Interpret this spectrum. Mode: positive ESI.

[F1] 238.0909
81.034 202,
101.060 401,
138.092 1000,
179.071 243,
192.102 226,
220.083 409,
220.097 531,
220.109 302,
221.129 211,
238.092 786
Fragments with one fitting formula: 138.092 C8H12NO+, 101.060 C5H9O2+, 81.034 C5H5O+. Formula: undetermined. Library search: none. CE 30.

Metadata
Acquired on: Thermo Orbitrap Exploris 480
Study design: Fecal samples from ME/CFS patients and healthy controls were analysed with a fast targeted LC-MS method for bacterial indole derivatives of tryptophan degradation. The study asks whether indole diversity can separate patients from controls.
Clinical group: healthy control
Extract: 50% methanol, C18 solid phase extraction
Material: feces
This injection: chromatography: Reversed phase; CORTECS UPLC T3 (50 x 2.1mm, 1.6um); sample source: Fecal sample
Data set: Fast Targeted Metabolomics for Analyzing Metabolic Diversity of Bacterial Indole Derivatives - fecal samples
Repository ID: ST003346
